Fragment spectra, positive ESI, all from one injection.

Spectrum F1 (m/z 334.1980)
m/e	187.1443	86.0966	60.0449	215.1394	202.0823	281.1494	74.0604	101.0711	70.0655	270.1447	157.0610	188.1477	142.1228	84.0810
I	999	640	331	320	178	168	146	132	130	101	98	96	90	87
label	C9H19N2O2+	C5H12N+	C2H6NO+	C10H19N2O3+	C7H12N3O4+	C14H21N2O4+ loss of 2 H2O + NH3	C3H8NO+	C4H9N2O+	C4H8N+	C12H20N3O4+ loss of C2H8O2	C6H9N2O3+	-	C8H16NO+	C5H10N+
-> [M+H]+ of C14H27N3O6; a weak lead is Leu-Thr-Thr, CC(C)CC(N)C(=O)NC(C(=O)NC(C(=O)O)C(C)O)C(C)O or something close to it. Elutes at 0.6 min.
Possible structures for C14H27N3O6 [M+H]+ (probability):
Leu-Thr-Thr, CC(C)CC(N)C(=O)NC(C(=O)NC(C(=O)O)C(C)O)C(C)O: 28%
Ile-Thr-Thr, CCC(C)C(N)C(=O)NC(C(=O)NC(C(=O)O)C(C)O)C(C)O: 8%
none of these: 64%

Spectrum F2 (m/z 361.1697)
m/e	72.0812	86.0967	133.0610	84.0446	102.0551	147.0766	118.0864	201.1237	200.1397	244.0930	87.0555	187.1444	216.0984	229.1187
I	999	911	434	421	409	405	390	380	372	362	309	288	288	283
label	C4H10N+	C5H12N+	C4H9N2O3+	C4H6NO+	C4H8NO2+	C5H11N2O3+	C5H12NO2+	C9H17N2O3+	C9H18N3O2+	C9H14N3O5+	C3H7N2O+	C9H19N2O2+	C8H14N3O4+	C10H17N2O4+
-> [M+H]+ of C14H24N4O7; a weak lead is Asp-Gln-Val, CC(C)C(NC(=O)C(CCC(N)=O)NC(=O)C(N)CC(=O)O)C(=O)O or something close to it. Elutes at 0.4 min.

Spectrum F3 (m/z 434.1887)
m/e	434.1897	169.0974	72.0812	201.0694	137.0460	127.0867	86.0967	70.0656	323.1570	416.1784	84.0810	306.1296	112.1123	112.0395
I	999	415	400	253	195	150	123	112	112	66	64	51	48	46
label	C17H32N5O4S2+ precursor	C8H13N2O2+	C4H10N+	-	-	C6H11N2O+	C5H12N+	C4H8N+	C12H27N4O2S2+	C17H30N5O3S2+ loss of H2O	C5H10N+	C12H24N3O2S2+	C7H14N+	C5H6NO2+
-> Ion C17H32N5O4S2+, likely [M+H]+ of C17H31N5O4S2; structure open. Class: Carboxylic acids and derivatives. Elutes at 0.4 min.

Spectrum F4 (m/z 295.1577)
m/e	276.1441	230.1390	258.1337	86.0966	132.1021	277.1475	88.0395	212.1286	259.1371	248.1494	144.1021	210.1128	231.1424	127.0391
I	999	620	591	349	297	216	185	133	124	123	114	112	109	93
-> Ion C12H24NO7+, likely [M+H]+ of C12H23NO7; structure open. What was isolated is the M+1 isotope of that ion. Elutes at 0.4 min.

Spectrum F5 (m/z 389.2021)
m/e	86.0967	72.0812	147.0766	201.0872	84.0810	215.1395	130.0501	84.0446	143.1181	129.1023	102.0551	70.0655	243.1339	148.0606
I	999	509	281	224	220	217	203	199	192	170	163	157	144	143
label	C5H12N+	C4H10N+	C5H11N2O3+	C8H13N2O4+	C5H10N+	C10H19N2O3+	C5H8NO3+	C4H6NO+	C7H15N2O+	C6H13N2O+	C4H8NO2+	C4H8N+	C11H19N2O4+	C5H10NO4+
-> [M+H]+ of C16H28N4O7; a weak lead is Gln-Leu-Glu, CC(C)CC(NC(=O)C(N)CCC(N)=O)C(=O)NC(CCC(=O)O)C(=O)O or something close to it. This scan alone may not settle the call. Elutes at 0.5 min.
Possible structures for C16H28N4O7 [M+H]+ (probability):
Gln-Leu-Glu, CC(C)CC(NC(=O)C(N)CCC(N)=O)C(=O)NC(CCC(=O)O)C(=O)O: 33%
Gln-Ile-Glu, CCC(C)C(NC(=O)C(N)CCC(N)=O)C(=O)NC(CCC(=O)O)C(=O)O: 3%
none of these: 64%

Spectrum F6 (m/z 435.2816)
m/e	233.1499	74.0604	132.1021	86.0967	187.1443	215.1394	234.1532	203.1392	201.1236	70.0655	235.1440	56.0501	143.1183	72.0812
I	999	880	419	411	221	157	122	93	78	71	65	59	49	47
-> Candidate ion formulas, none certain: C19H39N4O7+ (92% of fragment height). Fragments with one fitting formula: 86.0967 C5H12N+, 74.0604 C3H8NO+, 70.0655 C4H8N+, 56.0501 C3H6N+. Possible markers: 86.0967 (leucine or isoleucine immonium). Elutes at 0.7 min.

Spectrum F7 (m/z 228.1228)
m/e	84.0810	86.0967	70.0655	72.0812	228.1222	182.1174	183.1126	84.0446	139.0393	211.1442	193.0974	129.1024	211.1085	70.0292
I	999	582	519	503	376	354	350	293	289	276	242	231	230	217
label	C5H10N+	C5H12N+	C4H8N+	C4H10N+	C11H18NO4+ precursor	C10H16NO2+ loss of CH2O2	-	C4H6NO+	C7H7O3+ loss of C4H11NO	-	-	-	-	C3H4NO+
-> Tentative composition C11H18NO4+. Elutes at 0.5 min.

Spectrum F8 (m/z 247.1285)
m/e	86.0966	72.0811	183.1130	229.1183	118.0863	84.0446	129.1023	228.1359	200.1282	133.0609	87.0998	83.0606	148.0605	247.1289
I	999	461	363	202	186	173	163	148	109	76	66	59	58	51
label	C5H12N+	C4H10N+	C9H15N2O2+ loss of CH2O2 + H2O	C10H17N2O4+ loss of H2O	C5H12NO2+	C4H6NO+	C6H13N2O+	-	-	C4H9N2O3+	-	C4H7N2+	C5H10NO4+ loss of C5H9NO	C10H19N2O5+ precursor
-> Ion C10H19N2O5+, likely [M+H]+ of C10H18N2O5; structure open. Class: Carboxylic acids and derivatives. Elutes at 0.4 min.
Possible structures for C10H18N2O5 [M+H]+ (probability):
Ile-Asp, CCC(C)C(N)C(=O)NC(CC(=O)O)C(=O)O: 13%
Leu-Asp, CC(C)CC(N)C(=O)NC(CC(=O)O)C(=O)O: 11%
Asp-Ile, CCC(C)C(NC(=O)C(N)CC(=O)O)C(=O)O: 7%
none of these: 69%

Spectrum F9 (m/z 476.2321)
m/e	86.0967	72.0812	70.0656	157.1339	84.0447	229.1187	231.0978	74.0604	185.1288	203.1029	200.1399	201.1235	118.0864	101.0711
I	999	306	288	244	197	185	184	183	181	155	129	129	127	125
label	C5H12N+	C4H10N+	C4H8N+	C8H17N2O+	C4H6NO+	C10H17N2O4+	C9H15N2O5+	C3H8NO+	C9H17N2O2+	C8H15N2O4+	C9H18N3O2+	C9H17N2O3+	C5H12NO2+	C4H9N2O+
-> Tentative composition C19H34N5O9+. This scan alone may not settle the call. Elutes at 0.7 min.

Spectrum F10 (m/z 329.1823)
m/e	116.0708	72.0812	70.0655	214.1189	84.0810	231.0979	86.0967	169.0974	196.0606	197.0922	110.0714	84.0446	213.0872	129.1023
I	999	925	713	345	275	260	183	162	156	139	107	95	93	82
label	C5H10NO2+	C4H10N+	C4H8N+	C9H16N3O3+	C5H10N+	C9H15N2O5+ loss of C5H10N2	C5H12N+	C8H13N2O2+	C9H10NO4+	C9H13N2O3+	C5H8N3+	C4H6NO+	C9H13N2O4+	C6H13N2O+
-> [M+H]+ of C14H24N4O5; a weak lead is Val-Asn-Pro, CC(C)C(N)C(=O)NC(CC(N)=O)C(=O)N1CCCC1C(=O)O or something close to it. Elutes at 0.5 min.
Possible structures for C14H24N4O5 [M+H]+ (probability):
Val-Asn-Pro, CC(C)C(N)C(=O)NC(CC(N)=O)C(=O)N1CCCC1C(=O)O: 64%
none of these: 36%

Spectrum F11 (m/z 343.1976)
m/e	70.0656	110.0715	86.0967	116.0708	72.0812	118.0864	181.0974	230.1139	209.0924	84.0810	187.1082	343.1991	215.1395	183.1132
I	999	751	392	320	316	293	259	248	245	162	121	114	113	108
label	C4H8N+	C5H8N3+	C5H12N+	C5H10NO2+	C4H10N+	C5H12NO2+	C9H13N2O2+	C9H16N3O4+	C10H13N2O3+	C5H10N+	C8H15N2O3+	C15H27N4O5+ precursor	C10H19N2O3+	C9H15N2O2+
-> [M+H]+ of C15H26N4O5; a weak lead is Leu-Asn-Pro, CC(C)CC(N)C(=O)NC(CC(N)=O)C(=O)N1CCCC1C(=O)O or something close to it. Elutes at 0.6 min.
Possible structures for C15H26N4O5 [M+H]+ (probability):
Leu-Asn-Pro, CC(C)CC(N)C(=O)NC(CC(N)=O)C(=O)N1CCCC1C(=O)O: 38%
Ile-Asn-Pro, CCC(C)C(N)C(=O)NC(CC(N)=O)C(=O)N1CCCC1C(=O)O: 7%
none of these: 55%

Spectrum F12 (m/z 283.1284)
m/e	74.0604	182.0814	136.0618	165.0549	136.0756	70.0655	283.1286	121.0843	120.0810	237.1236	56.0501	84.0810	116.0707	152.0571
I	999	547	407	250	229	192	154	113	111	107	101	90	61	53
label	C3H8NO+	C9H12NO3+	-	C9H9O3+	C8H10NO+	C4H8N+	C13H19N2O5+ precursor	-	-	C12H17N2O3+ loss of CH2O2	C3H6N+	C5H10N+	C5H10NO2+	-
-> Likely Thr-Tyr, CC(O)C(N)C(=O)NC(Cc1ccc(O)cc1)C(=O)O or a close isomer (C13H18N2O5, [M+H]+). Class: Carboxylic acids and derivatives. Elutes at 0.5 min.
Possible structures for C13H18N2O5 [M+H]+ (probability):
Thr-Tyr, CC(O)C(N)C(=O)NC(Cc1ccc(O)cc1)C(=O)O: 74%
none of these: 26%

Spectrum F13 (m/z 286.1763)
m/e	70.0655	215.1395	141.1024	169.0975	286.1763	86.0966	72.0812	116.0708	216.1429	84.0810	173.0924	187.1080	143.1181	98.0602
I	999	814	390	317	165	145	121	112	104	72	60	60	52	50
label	C4H8N+	C10H19N2O3+ loss of C3H5NO	C7H13N2O+	C8H13N2O2+	C13H24N3O4+ precursor	C5H12N+	C4H10N+	C5H10NO2+	-	C5H10N+	C7H13N2O3+	C8H15N2O3+ loss of C5H9NO	C7H15N2O+	C5H8NO+
-> [M+H]+ of C13H23N3O4; a weak lead is Ala-Pro-Val, CC(N)C(=O)N1CCCC1C(=O)NC(C(=O)O)C(C)C or something close to it. Elutes at 0.6 min.
Possible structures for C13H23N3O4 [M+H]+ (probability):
Ala-Pro-Val, CC(N)C(=O)N1CCCC1C(=O)NC(C(=O)O)C(C)C: 63%
none of these: 37%

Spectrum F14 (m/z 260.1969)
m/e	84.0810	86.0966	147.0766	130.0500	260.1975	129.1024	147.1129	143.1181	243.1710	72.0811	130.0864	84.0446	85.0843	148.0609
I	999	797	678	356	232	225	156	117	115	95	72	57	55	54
label	C5H10N+	C5H12N+	C5H11N2O3+	C5H8NO3+	C12H26N3O3+ precursor	C6H13N2O+	C6H15N2O2+	C7H15N2O+	C12H23N2O3+ loss of NH3	C4H10N+	C6H12NO2+	C4H6NO+	-	-
-> Likely H-Lys-Leu-OH, CC(C)CC(NC(=O)C(N)CCCCN)C(=O)O or a close isomer (C12H25N3O3, [M+H]+). Class: Carboxylic acids and derivatives. Elutes at 0.4 min.
Possible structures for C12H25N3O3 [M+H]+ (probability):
Lysyl-Isoleucine, CCC(C)C(NC(=O)C(N)CCCCN)C(=O)O: 9%
isoleucyl-lysine, CCC(C)C(N)C(=O)NC(CCCCN)C(=O)O: 5%
H-Lys-Leu-OH, CC(C)CC(NC(=O)C(N)CCCCN)C(=O)O: 5%
6-amino-2-(2-aminohexanoylamino)hexanoic acid, CCCCC(N)C(=O)NC(CCCCN)C(=O)O: 3%
none of these: 78%

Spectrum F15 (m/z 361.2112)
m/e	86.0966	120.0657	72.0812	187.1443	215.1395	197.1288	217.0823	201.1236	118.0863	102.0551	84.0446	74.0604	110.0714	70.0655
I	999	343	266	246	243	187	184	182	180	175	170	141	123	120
label	C5H12N+	-	C4H10N+	C9H19N2O2+	C10H19N2O3+	C10H17N2O2+	C8H13N2O5+	C9H17N2O3+	C5H12NO2+	C4H8NO2+	C4H6NO+	C3H8NO+	C5H8N3+	C4H8N+
-> [M+H]+ of C15H28N4O6; a weak lead is Leu-Gln-Thr, CC(C)CC(N)C(=O)NC(CCC(N)=O)C(=O)NC(C(=O)O)C(C)O or something close to it. Elutes at 0.5 min.
Possible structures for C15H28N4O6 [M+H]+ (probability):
Leu-Gln-Thr, CC(C)CC(N)C(=O)NC(CCC(N)=O)C(=O)NC(C(=O)O)C(C)O: 33%
Leu-Thr-Gln, CC(C)CC(N)C(=O)NC(C(=O)NC(CCC(N)=O)C(=O)O)C(C)O: 5%
Ile-Gln-Thr, CCC(C)C(N)C(=O)NC(CCC(N)=O)C(=O)NC(C(=O)O)C(C)O: 5%
none of these: 57%

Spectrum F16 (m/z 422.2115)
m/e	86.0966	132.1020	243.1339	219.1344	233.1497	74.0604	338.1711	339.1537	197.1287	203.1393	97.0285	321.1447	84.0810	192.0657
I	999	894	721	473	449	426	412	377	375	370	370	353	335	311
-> Fragments with one fitting formula: 86.0966 C5H12N+, 84.0810 C5H10N+, 74.0604 C3H8NO+. Possible markers: 86.0966 (leucine or isoleucine immonium), 84.0810 (lysine or pipecolate immonium). Elutes at 0.6 min.

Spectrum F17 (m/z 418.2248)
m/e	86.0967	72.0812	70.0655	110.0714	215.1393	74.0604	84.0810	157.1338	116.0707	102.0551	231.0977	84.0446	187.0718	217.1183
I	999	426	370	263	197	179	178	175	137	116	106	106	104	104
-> Fragments with one fitting formula: 116.0707 C5H10NO2+, 102.0551 C4H8NO2+, 86.0967 C5H12N+, 84.0810 C5H10N+, 84.0446 C4H6NO+, 74.0604 C3H8NO+, 72.0812 C4H10N+, 70.0655 C4H8N+. Possible markers: 86.0967 (leucine or isoleucine immonium), 84.0810 (lysine or pipecolate immonium), 70.0655 (proline immonium). Elutes at 0.6 min.

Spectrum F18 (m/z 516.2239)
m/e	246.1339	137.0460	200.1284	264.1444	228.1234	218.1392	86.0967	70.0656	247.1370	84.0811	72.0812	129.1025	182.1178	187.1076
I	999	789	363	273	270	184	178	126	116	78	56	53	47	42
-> Fragments with one fitting formula: 129.1025 C6H13N2O+, 86.0967 C5H12N+, 84.0811 C5H10N+, 72.0812 C4H10N+, 70.0656 C4H8N+. Possible markers: 86.0967 (leucine or isoleucine immonium). Elutes at 0.4 min.

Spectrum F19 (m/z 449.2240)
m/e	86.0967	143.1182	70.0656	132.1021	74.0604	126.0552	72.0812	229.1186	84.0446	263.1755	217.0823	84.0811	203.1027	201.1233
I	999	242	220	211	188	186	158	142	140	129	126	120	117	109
label	C5H12N+	C7H15N2O+	C4H8N+	C6H14NO2+	C3H8NO+	C6H8NO2+	C4H10N+	C10H17N2O4+	C4H6NO+	C15H23N2O2+	C8H13N2O5+	C5H10N+	C8H15N2O4+	C9H17N2O3+
-> Ion C18H33N4O9+, likely [M+H]+ of C18H32N4O9; structure open. This scan alone may not settle the call. Elutes at 0.6 min.

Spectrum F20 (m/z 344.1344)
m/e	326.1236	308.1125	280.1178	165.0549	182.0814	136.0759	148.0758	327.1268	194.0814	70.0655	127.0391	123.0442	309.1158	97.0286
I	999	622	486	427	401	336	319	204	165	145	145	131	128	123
label	C15H20NO7+ loss of H2O	C15H18NO6+ loss of 2 H2O	C14H18NO5+ loss of CH2O2 + H2O	C9H9O3+	C9H12NO3+	C8H10NO+	C9H10NO+	-	C10H12NO3+	C4H8N+	C6H7O3+	C7H7O2+	-	C5H5O2+
-> Likely N-Fructosyl tyrosine, O=C(O)C(Cc1ccc(O)cc1)NCC1(O)OC(CO)C(O)C1O or a close isomer (C15H21NO8, [M+H]+). Class: Carboxylic acids and derivatives. Elutes at 0.4 min.
Possible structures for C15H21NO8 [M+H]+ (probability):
N-(1-deoxy-fructopyranos-1-yl)-tyrosine betaine, O=C(O)C(Cc1ccc(O)cc1)NCC1(O)OCC(O)C(O)C1O: 18%
N-Fructosyl tyrosine, O=C(O)C(Cc1ccc(O)cc1)NCC1(O)OC(CO)C(O)C1O: 17%
O=C(O)C(Cc1ccc(O)cc1)NCC(=O)C(O)C(O)C(O)CO: 3%
none of these: 62%

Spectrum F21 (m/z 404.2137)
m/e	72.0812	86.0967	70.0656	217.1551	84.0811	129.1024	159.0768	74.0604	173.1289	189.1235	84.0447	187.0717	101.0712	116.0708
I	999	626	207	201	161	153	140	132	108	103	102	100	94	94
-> Candidate ion formulas, none certain: C16H30N5O7+ (100% of fragment height). Fragments with one fitting formula: 116.0708 C5H10NO2+, 101.0712 C4H9N2O+, 86.0967 C5H12N+, 84.0811 C5H10N+, 84.0447 C4H6NO+, 74.0604 C3H8NO+, 72.0812 C4H10N+, 70.0656 C4H8N+. Possible markers: 86.0967 (leucine or isoleucine immonium), 84.0811 (lysine or pipecolate immonium), 70.0656 (proline immonium). Elutes at 0.5 min.

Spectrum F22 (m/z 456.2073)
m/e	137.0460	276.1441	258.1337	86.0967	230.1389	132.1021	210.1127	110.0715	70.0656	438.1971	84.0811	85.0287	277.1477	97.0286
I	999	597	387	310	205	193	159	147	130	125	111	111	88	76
label	-	C12H22NO6+	C12H20NO5+	C5H12N+	C11H20NO4+	C6H14NO2+	C11H16NO3+	-	C4H8N+	C18H32NO11+ loss of H2O	C5H10N+	C4H5O2+	-	C5H5O2+
-> Ion C18H34NO12+, likely [M+H]+ of C18H33NO12; structure open. Elutes at 0.4 min.
Possible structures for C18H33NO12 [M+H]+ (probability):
CC(C)CC(NCC1(O)OC(CO)C(OC2OC(CO)C(O)C(O)C2O)C1O)C(=O)O: 10%
CC(C)CC(NCC1(O)OCC(O)C(OC2OC(CO)C(O)C(O)C2O)C1O)C(=O)O: 8%
none of these: 82%

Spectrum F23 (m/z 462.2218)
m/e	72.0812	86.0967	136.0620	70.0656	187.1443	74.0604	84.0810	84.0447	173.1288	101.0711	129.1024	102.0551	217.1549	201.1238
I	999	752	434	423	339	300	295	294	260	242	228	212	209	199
label	C4H10N+	C5H12N+	C5H6N5+	C4H8N+	C9H19N2O2+	C3H8NO+	C5H10N+	C4H6NO+	C8H17N2O2+	C4H9N2O+	C6H13N2O+	C4H8NO2+	C10H21N2O3+	C9H17N2O3+
-> Ion C18H32N5O9+, likely [M+H]+ of C18H31N5O9; structure open. Elutes at 0.5 min.

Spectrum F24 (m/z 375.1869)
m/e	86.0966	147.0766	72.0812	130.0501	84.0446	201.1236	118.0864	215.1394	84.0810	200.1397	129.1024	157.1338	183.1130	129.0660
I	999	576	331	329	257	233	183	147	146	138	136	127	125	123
label	C5H12N+	C5H11N2O3+	C4H10N+	C5H8NO3+	C4H6NO+	C9H17N2O3+	C5H12NO2+	C10H19N2O3+	C5H10N+	C9H18N3O2+	C6H13N2O+	C8H17N2O+	C9H15N2O2+	C5H9N2O2+
-> [M+H]+ of C15H26N4O7; a weak lead is Leu-Asp-Gln, CC(C)CC(N)C(=O)NC(CC(=O)O)C(=O)NC(CCC(N)=O)C(=O)O or something close to it. Class: Polypeptides. Elutes at 0.5 min.
Possible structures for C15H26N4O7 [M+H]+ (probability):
Leu-Asp-Gln, CC(C)CC(N)C(=O)NC(CC(=O)O)C(=O)NC(CCC(N)=O)C(=O)O: 16%
none of these: 84%

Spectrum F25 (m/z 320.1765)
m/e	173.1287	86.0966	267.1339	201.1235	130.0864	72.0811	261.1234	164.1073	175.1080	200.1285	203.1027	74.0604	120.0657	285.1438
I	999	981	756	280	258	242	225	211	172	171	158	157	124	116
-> Fragments with one fitting formula: 86.0966 C5H12N+, 74.0604 C3H8NO+, 72.0811 C4H10N+. Possible markers: 86.0966 (leucine or isoleucine immonium). Elutes at 0.5 min.

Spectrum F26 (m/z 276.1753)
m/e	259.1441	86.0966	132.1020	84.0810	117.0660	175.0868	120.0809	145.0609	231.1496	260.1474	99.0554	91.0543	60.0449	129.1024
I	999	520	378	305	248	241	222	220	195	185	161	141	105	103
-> Fragments with one fitting formula: 117.0660 C4H9N2O2+, 99.0554 C4H7N2O+, 91.0543 C7H7+, 86.0966 C5H12N+, 84.0810 C5H10N+, 60.0449 C2H6NO+. Possible markers: 86.0966 (leucine or isoleucine immonium), 84.0810 (lysine or pipecolate immonium). Elutes at 0.7 min.

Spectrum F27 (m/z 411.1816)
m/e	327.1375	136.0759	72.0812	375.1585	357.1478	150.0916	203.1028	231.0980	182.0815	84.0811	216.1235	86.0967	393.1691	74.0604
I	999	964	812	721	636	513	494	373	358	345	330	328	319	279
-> Fragments with one fitting formula: 86.0967 C5H12N+, 84.0811 C5H10N+, 74.0604 C3H8NO+, 72.0812 C4H10N+. Possible markers: 86.0967 (leucine or isoleucine immonium), 84.0811 (lysine or pipecolate immonium). Elutes at 0.6 min.

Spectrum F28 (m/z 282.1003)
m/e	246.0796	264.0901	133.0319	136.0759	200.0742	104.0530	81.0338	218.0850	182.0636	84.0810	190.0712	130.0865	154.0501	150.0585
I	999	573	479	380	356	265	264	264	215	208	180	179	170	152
label	C10H16NO4S+ loss of 2 H2O	C10H18NO5S+ loss of H2O	C5H9O2S+	C8H10NO+	C9H14NO2S+ loss of CH6O4	C4H10NS+	C5H5O+	C9H16NO3S+ loss of CH2O2 + H2O	C9H12NOS+	C5H10N+	C7H12NO5+ loss of C3H8OS	C6H12NO2+	C7H8NO3+	C5H12NO2S+
-> Ion C10H20NO6S+, likely [M+H]+ of C10H19NO6S; structure open. Elutes at 0.4 min.
Possible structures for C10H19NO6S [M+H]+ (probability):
CSCCC(NCC(=O)C(O)C(O)CO)C(=O)O: 12%
none of these: 88%

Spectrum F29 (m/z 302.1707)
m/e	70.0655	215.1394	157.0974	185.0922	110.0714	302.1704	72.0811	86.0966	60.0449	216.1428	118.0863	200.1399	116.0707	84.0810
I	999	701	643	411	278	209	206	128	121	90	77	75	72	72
label	C4H8N+	C10H19N2O3+ loss of C3H5NO2	C7H13N2O2+	C8H13N2O3+	C5H8N3+	C13H24N3O5+ precursor	C4H10N+	C5H12N+	C2H6NO+	-	C5H12NO2+	C9H18N3O2+	C5H10NO2+	C5H10N+
-> Likely Ser-Pro-Val, CC(C)C(NC(=O)C1CCCN1C(=O)C(N)CO)C(=O)O or a close isomer (C13H23N3O5, [M+H]+). Class: Carboxylic acids and derivatives. Elutes at 0.5 min.
Possible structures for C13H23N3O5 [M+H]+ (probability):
Ser-Pro-Val, CC(C)C(NC(=O)C1CCCN1C(=O)C(N)CO)C(=O)O: 71%
none of these: 29%

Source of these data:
Organism: Mus musculus
Mass spectrometer: Q Exactive
Sample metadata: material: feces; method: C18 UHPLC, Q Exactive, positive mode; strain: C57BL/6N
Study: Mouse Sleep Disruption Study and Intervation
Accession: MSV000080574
